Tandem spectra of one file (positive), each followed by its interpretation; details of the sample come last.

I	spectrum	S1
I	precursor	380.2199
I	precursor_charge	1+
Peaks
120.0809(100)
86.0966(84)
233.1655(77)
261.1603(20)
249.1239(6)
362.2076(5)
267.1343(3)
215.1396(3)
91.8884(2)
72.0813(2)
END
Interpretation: [M+H]+ of C19H29N3O5; a weak lead is Leu-Phe-Thr, CC(C)CC(N)C(=O)NC(Cc1ccccc1)C(=O)NC(C(=O)O)C(C)O or something close to it. RT = 3.2 min.
Candidates for C19H29N3O5 [M+H]+, with the chance of each: Ile-Phe-Thr, CCC(C)C(N)C(=O)NC(Cc1ccccc1)C(=O)NC(C(=O)O)C(C)O, p=0.22; Leu-Phe-Thr, CC(C)CC(N)C(=O)NC(Cc1ccccc1)C(=O)NC(C(=O)O)C(C)O, p=0.19; none of these, p=0.59
Assigned peaks: 86.0966 = C5H12N+; 120.0809 = C8H10N+; 233.1655 = C14H21N2O+; 249.1239 = C13H17N2O3+; 261.1603 = C15H21N2O2+; 362.2076 = C19H28N3O4+

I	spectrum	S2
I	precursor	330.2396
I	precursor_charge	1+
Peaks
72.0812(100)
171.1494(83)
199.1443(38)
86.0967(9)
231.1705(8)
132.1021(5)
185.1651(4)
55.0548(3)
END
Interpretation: Ion C16H32N3O4+, likely [M+H]+ of C16H31N3O4; structure open. RT = 3.3 min.
Candidates for C16H31N3O4 [M+H]+, with the chance of each: Val-Val-Leu, CC(C)CC(NC(=O)C(NC(=O)C(N)C(C)C)C(C)C)C(=O)O, p=0.29; Val-Val-Ile, CCC(C)C(NC(=O)C(NC(=O)C(N)C(C)C)C(C)C)C(=O)O, p=0.18; none of these, p=0.53
Assigned peaks: 72.0812 = C4H10N+; 86.0967 = C5H12N+; 132.1021 = C6H14NO2+; 171.1494 = C9H19N2O+; 185.1651 = C10H21N2O+; 199.1443 = C10H19N2O2+; 231.1705 = C11H23N2O3+

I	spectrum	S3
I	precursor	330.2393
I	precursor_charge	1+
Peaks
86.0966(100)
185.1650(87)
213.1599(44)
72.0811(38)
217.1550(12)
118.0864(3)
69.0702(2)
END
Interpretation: Ion C16H32N3O4+, likely [M+H]+ of C16H31N3O4; structure open. RT = 3.1 min.
Candidates for C16H31N3O4 [M+H]+, with the chance of each: Leu-Val-Val, CC(C)CC(N)C(=O)NC(C(=O)NC(C(=O)O)C(C)C)C(C)C, p=0.11; Ile-Val-Val, CCC(C)C(N)C(=O)NC(C(=O)NC(C(=O)O)C(C)C)C(C)C, p=0.05; Val-Ile-Val, CCC(C)C(NC(=O)C(N)C(C)C)C(=O)NC(C(=O)O)C(C)C, p=0.05; Val-Leu-Val, CC(C)CC(NC(=O)C(N)C(C)C)C(=O)NC(C(=O)O)C(C)C, p=0.03; none of these, p=0.76
Assigned peaks: 72.0811 = C4H10N+; 86.0966 = C5H12N+; 185.1650 = C10H21N2O+; 213.1599 = C11H21N2O2+; 217.1550 = C10H21N2O3+

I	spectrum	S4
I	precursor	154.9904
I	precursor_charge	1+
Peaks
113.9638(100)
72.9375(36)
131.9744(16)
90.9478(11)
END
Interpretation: Likely inorganic or metal-containing ion. RT = 3.3 min

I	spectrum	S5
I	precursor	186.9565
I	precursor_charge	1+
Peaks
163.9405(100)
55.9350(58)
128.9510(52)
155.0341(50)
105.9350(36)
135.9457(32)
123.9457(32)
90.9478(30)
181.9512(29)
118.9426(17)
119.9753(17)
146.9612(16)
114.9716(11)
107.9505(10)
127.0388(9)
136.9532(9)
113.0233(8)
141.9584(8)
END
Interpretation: Likely inorganic or metal-containing ion. RT = 3.4 min

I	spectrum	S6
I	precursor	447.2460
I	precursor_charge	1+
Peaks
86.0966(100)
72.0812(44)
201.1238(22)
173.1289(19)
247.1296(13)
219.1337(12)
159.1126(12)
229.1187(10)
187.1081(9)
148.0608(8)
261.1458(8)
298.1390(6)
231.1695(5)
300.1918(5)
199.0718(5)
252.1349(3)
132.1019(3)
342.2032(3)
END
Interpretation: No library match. Formula candidates: C19H35N4O8+, score 0.14. Small ions: 173.1289 C8H17N2O2+, 159.1126 C7H15N2O2+, 148.0608 C5H10NO4+, 86.0966 C5H12N+, 72.0812 C4H10N+. Commonly read as 86.0966 (leucine or isoleucine immonium), though other structures fit. RT = 3.1 min

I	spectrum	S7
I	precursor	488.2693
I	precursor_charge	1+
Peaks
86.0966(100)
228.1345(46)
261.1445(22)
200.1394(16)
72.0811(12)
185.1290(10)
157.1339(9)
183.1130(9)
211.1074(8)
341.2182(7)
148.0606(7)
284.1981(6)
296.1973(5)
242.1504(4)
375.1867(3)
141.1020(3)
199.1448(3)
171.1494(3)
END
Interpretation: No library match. No formula scored well. Small ions: 157.1339 C8H17N2O+, 148.0606 C5H10NO4+, 86.0966 C5H12N+, 72.0811 C4H10N+. Commonly read as 86.0966 (leucine or isoleucine immonium), though other structures fit. RT = 3.3 min

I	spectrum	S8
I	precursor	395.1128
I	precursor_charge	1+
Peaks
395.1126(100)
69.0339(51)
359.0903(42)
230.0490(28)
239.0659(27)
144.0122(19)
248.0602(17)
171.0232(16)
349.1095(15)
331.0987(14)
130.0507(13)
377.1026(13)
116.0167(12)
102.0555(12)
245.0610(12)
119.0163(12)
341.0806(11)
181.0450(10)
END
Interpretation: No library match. No formula scored well. Precursor loses H2O to 377.1026, 3 H2O to 341.0806. Small ions: 102.0555 C4H8NO2+, 69.0339 C4H5O+. RT = 3.1 min

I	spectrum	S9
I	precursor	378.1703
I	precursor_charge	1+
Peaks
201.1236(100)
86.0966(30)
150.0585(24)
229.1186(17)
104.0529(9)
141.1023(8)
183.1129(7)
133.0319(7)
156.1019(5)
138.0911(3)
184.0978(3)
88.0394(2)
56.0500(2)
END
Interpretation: [M+H]+ of C15H27N3O6S; a weak lead is Asp-Leu-Met, CSCCC(NC(=O)C(CC(C)C)NC(=O)C(N)CC(=O)O)C(=O)O or something close to it. RT = 3.3 min.
Candidates for C15H27N3O6S [M+H]+, with the chance of each: Asp-Leu-Met, CSCCC(NC(=O)C(CC(C)C)NC(=O)C(N)CC(=O)O)C(=O)O, p=0.18; Asp-Ile-Met, CCC(C)C(NC(=O)C(N)CC(=O)O)C(=O)NC(CCSC)C(=O)O, p=0.05; none of these, p=0.77
Assigned peaks: 86.0966 = C5H12N+; 104.0529 = C4H10NS+; 133.0319 = C5H9O2S+; 141.1023 = C7H13N2O+; 150.0585 = C5H12NO2S+; 156.1019 = C8H14NO2+; 183.1129 = C9H15N2O2+; 201.1236 = C9H17N2O3+; 229.1186 = C10H17N2O4+

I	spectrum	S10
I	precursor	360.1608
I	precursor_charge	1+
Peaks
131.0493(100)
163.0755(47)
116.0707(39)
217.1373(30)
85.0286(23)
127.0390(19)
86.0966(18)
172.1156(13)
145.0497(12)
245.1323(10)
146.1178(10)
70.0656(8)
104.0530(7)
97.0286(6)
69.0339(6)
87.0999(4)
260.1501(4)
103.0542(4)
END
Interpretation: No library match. No formula scored well. Small ions: 146.1178 C7H16NO2+, 145.0497 C6H9O4+, 127.0390 C6H7O3+, 116.0707 C5H10NO2+, 97.0286 C5H5O2+, 86.0966 C5H12N+, 85.0286 C4H5O2+, 70.0656 C4H8N+, 69.0339 C4H5O+. Commonly read as 86.0966 (leucine or isoleucine immonium), though other structures fit. RT = 3.2 min

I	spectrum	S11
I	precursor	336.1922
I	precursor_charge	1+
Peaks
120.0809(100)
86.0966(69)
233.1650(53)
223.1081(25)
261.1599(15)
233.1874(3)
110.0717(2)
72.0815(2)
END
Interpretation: [M+H]+ of C17H25N3O4; a weak lead is Leu-Phe-Gly, CC(C)CC(N)C(=O)NC(Cc1ccccc1)C(=O)NCC(=O)O or something close to it. Likely class: Polypeptides. RT = 3.3 min.
Candidates for C17H25N3O4 [M+H]+, with the chance of each: Leu-Phe-Gly, CC(C)CC(N)C(=O)NC(Cc1ccccc1)C(=O)NCC(=O)O, p=0.21; Ile-Phe-Gly, CCC(C)C(N)C(=O)NC(Cc1ccccc1)C(=O)NCC(=O)O, p=0.07; none of these, p=0.72
Assigned peaks: 86.0966 = C5H12N+; 120.0809 = C8H10N+; 223.1081 = C11H15N2O3+; 233.1650 = C14H21N2O+; 261.1599 = C15H21N2O2+

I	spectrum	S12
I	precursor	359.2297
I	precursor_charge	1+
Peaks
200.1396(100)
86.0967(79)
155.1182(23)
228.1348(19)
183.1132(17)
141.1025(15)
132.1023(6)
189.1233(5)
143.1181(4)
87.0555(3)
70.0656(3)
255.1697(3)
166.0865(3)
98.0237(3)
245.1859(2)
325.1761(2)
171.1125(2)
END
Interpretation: [M+H]+ of C16H30N4O5; a weak lead is Asn-Leu-Ile, CCC(C)C(NC(=O)C(CC(C)C)NC(=O)C(N)CC(N)=O)C(=O)O or something close to it. RT = 3.4 min.
Assigned peaks: 86.0967 = C5H12N+; 132.1023 = C6H14NO2+; 141.1025 = C7H13N2O+; 155.1182 = C8H15N2O+; 183.1132 = C9H15N2O2+; 189.1233 = C8H17N2O3+; 200.1396 = C9H18N3O2+; 228.1348 = C10H18N3O3+

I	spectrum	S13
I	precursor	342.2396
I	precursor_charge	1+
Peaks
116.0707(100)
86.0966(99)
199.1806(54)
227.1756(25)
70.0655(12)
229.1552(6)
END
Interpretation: [M+H]+ of C17H31N3O4; a weak lead is Ile-Ile-Pro, CCC(C)C(N)C(=O)NC(C(=O)N1CCCC1C(=O)O)C(C)CC or something close to it. RT = 3.3 min.
Candidates for C17H31N3O4 [M+H]+, with the chance of each: Ile-Ile-Pro, CCC(C)C(N)C(=O)NC(C(=O)N1CCCC1C(=O)O)C(C)CC, p=0.25; Ile-Leu-Pro, CCC(C)C(N)C(=O)NC(CC(C)C)C(=O)N1CCCC1C(=O)O, p=0.08; Leu-Ile-Pro, CCC(C)C(NC(=O)C(N)CC(C)C)C(=O)N1CCCC1C(=O)O, p=0.05; Leu-Leu-Pro, CC(C)CC(N)C(=O)NC(CC(C)C)C(=O)N1CCCC1C(=O)O, p=0.05; none of these, p=0.57
Assigned peaks: 70.0655 = C4H8N+; 86.0966 = C5H12N+; 116.0707 = C5H10NO2+; 199.1806 = C11H23N2O+; 227.1756 = C12H23N2O2+; 229.1552 = C11H21N2O3+

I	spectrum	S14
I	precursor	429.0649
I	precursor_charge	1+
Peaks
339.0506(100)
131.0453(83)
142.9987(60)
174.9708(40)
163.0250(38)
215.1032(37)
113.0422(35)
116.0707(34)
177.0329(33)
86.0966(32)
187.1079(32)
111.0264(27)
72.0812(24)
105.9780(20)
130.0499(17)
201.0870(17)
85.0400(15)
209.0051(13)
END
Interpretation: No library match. Formula candidates: C14H17N6O6S2+, score 0.11. Small ions: 130.0499 C5H8NO3+, 116.0707 C5H10NO2+, 86.0966 C5H12N+, 85.0400 C3H5N2O+, 72.0812 C4H10N+. Commonly read as 86.0966 (leucine or isoleucine immonium), though other structures fit. RT = 3.2 min

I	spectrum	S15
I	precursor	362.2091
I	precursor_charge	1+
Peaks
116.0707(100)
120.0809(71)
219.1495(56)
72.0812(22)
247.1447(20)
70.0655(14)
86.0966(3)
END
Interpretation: [M+H]+ of C19H27N3O4; a weak lead is Val-Phe-Pro, CC(C)C(N)C(=O)NC(Cc1ccccc1)C(=O)N1CCCC1C(=O)O or something close to it. RT = 3.4 min.
Candidates for C19H27N3O4 [M+H]+, with the chance of each: Val-Phe-Pro, CC(C)C(N)C(=O)NC(Cc1ccccc1)C(=O)N1CCCC1C(=O)O, p=0.43; none of these, p=0.57
Assigned peaks: 70.0655 = C4H8N+; 72.0812 = C4H10N+; 116.0707 = C5H10NO2+; 120.0809 = C8H10N+; 219.1495 = C13H19N2O+; 247.1447 = C14H19N2O2+

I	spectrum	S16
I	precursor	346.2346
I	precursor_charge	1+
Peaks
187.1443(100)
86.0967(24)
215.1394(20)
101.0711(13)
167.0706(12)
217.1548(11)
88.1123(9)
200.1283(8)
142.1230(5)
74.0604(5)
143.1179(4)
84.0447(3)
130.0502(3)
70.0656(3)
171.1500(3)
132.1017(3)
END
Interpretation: [M+H]+ of C16H31N3O5; a weak lead is Thr-Leu-Ile, CCC(C)C(NC(=O)C(CC(C)C)NC(=O)C(N)C(C)O)C(=O)O or something close to it. Likely class: Polypeptides. RT = 3.3 min.
Candidates for C16H31N3O5 [M+H]+, with the chance of each: Thr-Ile-Ile, CCC(C)C(NC(=O)C(NC(=O)C(N)C(C)O)C(C)CC)C(=O)O, p=0.13; Thr-Ile-Leu, CCC(C)C(NC(=O)C(N)C(C)O)C(=O)NC(CC(C)C)C(=O)O, p=0.07; Thr-Leu-Ile, CCC(C)C(NC(=O)C(CC(C)C)NC(=O)C(N)C(C)O)C(=O)O, p=0.05; none of these, p=0.75
Assigned peaks: 74.0604 = C3H8NO+; 86.0967 = C5H12N+; 88.1123 = C5H14N+; 101.0711 = C4H9N2O+; 142.1230 = C8H16NO+; 143.1179 = C7H15N2O+; 167.0706 = C9H11O3+; 187.1443 = C9H19N2O2+; 200.1283 = C10H18NO3+; 215.1394 = C10H19N2O3+; 217.1548 = C10H21N2O3+

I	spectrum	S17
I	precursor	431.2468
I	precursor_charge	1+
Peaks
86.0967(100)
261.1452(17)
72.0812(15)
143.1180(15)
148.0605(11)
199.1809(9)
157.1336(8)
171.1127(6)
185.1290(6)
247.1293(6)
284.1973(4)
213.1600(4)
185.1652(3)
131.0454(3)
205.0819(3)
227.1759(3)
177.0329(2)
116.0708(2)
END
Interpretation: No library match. No formula scored well. Small ions: 171.1127 C8H15N2O2+, 157.1336 C8H17N2O+, 148.0605 C5H10NO4+, 143.1180 C7H15N2O+, 86.0967 C5H12N+, 72.0812 C4H10N+. Commonly read as 86.0967 (leucine or isoleucine immonium), though other structures fit. RT = 3.2 min

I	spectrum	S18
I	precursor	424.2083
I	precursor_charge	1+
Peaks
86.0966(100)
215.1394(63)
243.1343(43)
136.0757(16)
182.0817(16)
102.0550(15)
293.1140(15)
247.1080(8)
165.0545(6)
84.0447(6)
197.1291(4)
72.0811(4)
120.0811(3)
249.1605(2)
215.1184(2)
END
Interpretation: [M+H]+ of C20H29N3O7; a weak lead is Ile-Glu-Tyr, CCC(C)C(N)C(=O)NC(CCC(=O)O)C(=O)NC(Cc1ccc(O)cc1)C(=O)O or something close to it. RT = 3.3 min.
Assigned peaks: 84.0447 = C4H6NO+; 86.0966 = C5H12N+; 102.0550 = C4H8NO2+; 136.0757 = C8H10NO+; 165.0545 = C9H9O3+; 182.0817 = C9H12NO3+; 197.1291 = C10H17N2O2+; 215.1394 = C10H19N2O3+; 243.1343 = C11H19N2O4+; 247.1080 = C13H15N2O3+; 293.1140 = C14H17N2O5+

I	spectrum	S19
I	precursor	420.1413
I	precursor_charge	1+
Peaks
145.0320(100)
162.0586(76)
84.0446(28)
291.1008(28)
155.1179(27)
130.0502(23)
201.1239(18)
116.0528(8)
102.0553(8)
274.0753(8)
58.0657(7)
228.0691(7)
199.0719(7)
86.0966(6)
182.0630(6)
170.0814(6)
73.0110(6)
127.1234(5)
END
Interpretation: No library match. No formula scored well. Small ions: 170.0814 C8H12NO3+, 155.1179 C8H15N2O+, 130.0502 C5H8NO3+, 127.1234 C7H15N2+, 102.0553 C4H8NO2+, 86.0966 C5H12N+, 84.0446 C4H6NO+, 58.0657 C3H8N+. Commonly read as 84.0446 (glutamate or glutamine fragment), though other structures fit. RT = 3.2 min

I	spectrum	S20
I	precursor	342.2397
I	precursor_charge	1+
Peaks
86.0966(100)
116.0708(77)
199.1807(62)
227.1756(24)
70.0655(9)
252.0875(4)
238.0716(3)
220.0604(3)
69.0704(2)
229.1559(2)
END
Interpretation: [M+H]+ of C17H31N3O4; a weak lead is Ile-Ile-Pro, CCC(C)C(N)C(=O)NC(C(=O)N1CCCC1C(=O)O)C(C)CC or something close to it. Likely class: Carboxylic acids and derivatives. RT = 3.1 min.
Candidates for C17H31N3O4 [M+H]+, with the chance of each: Ile-Ile-Pro, CCC(C)C(N)C(=O)NC(C(=O)N1CCCC1C(=O)O)C(C)CC, p=0.25; Ile-Leu-Pro, CCC(C)C(N)C(=O)NC(CC(C)C)C(=O)N1CCCC1C(=O)O, p=0.08; Leu-Ile-Pro, CCC(C)C(NC(=O)C(N)CC(C)C)C(=O)N1CCCC1C(=O)O, p=0.05; Leu-Leu-Pro, CC(C)CC(N)C(=O)NC(CC(C)C)C(=O)N1CCCC1C(=O)O, p=0.05; none of these, p=0.57
Assigned peaks: 70.0655 = C4H8N+; 86.0966 = C5H12N+; 116.0708 = C5H10NO2+; 199.1807 = C11H23N2O+; 227.1756 = C12H23N2O2+

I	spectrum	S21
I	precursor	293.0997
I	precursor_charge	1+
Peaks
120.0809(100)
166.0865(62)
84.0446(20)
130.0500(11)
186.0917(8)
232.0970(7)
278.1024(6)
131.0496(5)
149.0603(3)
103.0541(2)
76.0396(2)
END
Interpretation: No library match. No formula scored well. Small ions: 130.0500 C5H8NO3+, 120.0809 C8H10N+, 84.0446 C4H6NO+. Commonly read as 120.0809 (phenylalanine immonium), 84.0446 (glutamate or glutamine fragment), though other structures fit. RT = 3.3 min

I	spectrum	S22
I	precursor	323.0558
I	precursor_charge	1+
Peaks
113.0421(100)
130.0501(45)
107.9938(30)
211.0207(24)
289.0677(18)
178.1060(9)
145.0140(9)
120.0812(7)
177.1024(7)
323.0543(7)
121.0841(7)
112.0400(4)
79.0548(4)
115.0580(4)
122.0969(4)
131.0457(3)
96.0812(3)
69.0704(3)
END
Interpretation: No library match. No formula scored well. Precursor loses H2S to 289.0677. Small ions: 130.0501 C5H8NO3+, 120.0812 C8H10N+. RT = 3.2 min

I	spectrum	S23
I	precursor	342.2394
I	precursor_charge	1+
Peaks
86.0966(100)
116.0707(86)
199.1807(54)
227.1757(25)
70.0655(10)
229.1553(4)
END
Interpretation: [M+H]+ of C17H31N3O4; a weak lead is Ile-Ile-Pro, CCC(C)C(N)C(=O)NC(C(=O)N1CCCC1C(=O)O)C(C)CC or something close to it. RT = 3.2 min.
Candidates for C17H31N3O4 [M+H]+, with the chance of each: Ile-Ile-Pro, CCC(C)C(N)C(=O)NC(C(=O)N1CCCC1C(=O)O)C(C)CC, p=0.25; Ile-Leu-Pro, CCC(C)C(N)C(=O)NC(CC(C)C)C(=O)N1CCCC1C(=O)O, p=0.08; Leu-Ile-Pro, CCC(C)C(NC(=O)C(N)CC(C)C)C(=O)N1CCCC1C(=O)O, p=0.05; Leu-Leu-Pro, CC(C)CC(N)C(=O)NC(CC(C)C)C(=O)N1CCCC1C(=O)O, p=0.05; none of these, p=0.57
Assigned peaks: 70.0655 = C4H8N+; 86.0966 = C5H12N+; 116.0707 = C5H10NO2+; 199.1807 = C11H23N2O+; 227.1757 = C12H23N2O2+; 229.1553 = C11H21N2O3+

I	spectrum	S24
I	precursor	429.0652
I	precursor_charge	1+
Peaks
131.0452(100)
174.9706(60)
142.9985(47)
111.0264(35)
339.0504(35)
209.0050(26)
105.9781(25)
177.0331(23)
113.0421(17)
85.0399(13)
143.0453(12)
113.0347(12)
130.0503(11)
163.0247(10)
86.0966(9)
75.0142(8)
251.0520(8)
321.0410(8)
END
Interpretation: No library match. No formula scored well. Small ions: 143.0453 C5H7N2O3+, 130.0503 C5H8NO3+, 113.0347 C4H5N2O2+, 86.0966 C5H12N+, 85.0399 C3H5N2O+. RT = 3.3 min

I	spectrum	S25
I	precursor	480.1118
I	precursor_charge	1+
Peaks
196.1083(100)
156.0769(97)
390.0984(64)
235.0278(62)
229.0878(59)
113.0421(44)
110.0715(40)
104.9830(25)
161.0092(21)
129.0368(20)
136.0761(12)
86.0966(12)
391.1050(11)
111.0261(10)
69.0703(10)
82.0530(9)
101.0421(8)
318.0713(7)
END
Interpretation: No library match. Formula candidates: C17H26N3O9S2+, score 0.11. Small ions: 156.0769 C6H10N3O2+, 136.0761 C8H10NO+, 110.0715 C5H8N3+, 86.0966 C5H12N+, 69.0703 C5H9+. Commonly read as 110.0715 (histidine immonium), though other structures fit. RT = 3.4 min

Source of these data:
MS platform: Q Exactive
Study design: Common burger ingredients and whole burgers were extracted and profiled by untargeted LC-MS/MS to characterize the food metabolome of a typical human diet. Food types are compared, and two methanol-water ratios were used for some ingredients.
Material: Onions
Method: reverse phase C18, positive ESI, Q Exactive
Extract: methanol-water 1:1
Dataset: Burger ingredients common human diet
Tags: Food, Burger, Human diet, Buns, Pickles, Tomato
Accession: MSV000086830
